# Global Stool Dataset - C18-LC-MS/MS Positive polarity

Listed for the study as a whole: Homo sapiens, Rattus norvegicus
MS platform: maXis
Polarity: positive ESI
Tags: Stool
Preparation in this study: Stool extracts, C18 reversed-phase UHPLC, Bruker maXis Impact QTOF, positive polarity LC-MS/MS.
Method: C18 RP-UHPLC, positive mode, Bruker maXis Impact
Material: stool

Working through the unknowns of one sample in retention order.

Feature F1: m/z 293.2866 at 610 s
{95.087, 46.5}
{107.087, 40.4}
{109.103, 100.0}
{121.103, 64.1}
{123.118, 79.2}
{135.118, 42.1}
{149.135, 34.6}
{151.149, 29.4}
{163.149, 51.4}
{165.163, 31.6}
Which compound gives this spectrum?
Fragments with one fitting formula: 123.118 C9H15+. No formula scored well. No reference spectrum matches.

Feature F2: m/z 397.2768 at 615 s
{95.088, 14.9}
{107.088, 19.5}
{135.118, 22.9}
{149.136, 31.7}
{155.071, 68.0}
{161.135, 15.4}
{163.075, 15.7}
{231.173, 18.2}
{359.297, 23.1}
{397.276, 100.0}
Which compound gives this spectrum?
No formula scored well. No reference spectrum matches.

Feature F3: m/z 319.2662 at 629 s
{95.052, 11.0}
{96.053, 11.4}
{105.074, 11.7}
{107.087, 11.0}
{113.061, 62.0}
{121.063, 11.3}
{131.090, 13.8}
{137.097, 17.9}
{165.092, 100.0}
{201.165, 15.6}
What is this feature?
Fragments with one fitting formula: 137.097 C9H13O+. No formula scored well. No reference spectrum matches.

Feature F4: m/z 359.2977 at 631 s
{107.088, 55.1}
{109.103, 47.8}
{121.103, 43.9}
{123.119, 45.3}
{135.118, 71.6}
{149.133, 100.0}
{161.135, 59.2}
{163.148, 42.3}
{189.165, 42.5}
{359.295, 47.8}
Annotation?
Fragments with one fitting formula: 149.133 C11H17+. No formula scored well. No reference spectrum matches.

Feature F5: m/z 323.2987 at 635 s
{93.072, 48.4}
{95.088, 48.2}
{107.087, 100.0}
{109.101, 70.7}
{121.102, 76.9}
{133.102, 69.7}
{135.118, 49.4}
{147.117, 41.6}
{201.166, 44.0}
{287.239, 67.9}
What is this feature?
Fragments with one fitting formula: 121.102 C9H13+, 109.101 C8H13+. No formula scored well. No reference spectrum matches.

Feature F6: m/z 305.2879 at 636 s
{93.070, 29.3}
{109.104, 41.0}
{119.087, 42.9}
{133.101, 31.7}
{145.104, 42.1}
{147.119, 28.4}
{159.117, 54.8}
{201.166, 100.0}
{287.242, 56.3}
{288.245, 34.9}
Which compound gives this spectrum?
Fragments with one fitting formula: 93.070 C7H9+. No formula scored well. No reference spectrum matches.

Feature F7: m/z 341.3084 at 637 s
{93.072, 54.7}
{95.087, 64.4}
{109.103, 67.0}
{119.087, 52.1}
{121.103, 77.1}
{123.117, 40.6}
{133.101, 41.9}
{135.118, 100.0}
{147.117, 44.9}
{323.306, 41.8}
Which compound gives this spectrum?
Fragments with one fitting formula: 135.118 C10H15+, 133.101 C10H13+, 123.117 C9H15+. No formula scored well. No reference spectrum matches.

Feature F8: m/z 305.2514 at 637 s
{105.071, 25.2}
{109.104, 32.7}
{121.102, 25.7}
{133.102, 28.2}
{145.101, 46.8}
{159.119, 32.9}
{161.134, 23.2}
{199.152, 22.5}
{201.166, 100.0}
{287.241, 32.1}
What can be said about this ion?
Losses from the precursor: H2O to 287.241. Fragments with one fitting formula: 105.071 C8H9+. No formula scored well. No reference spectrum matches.
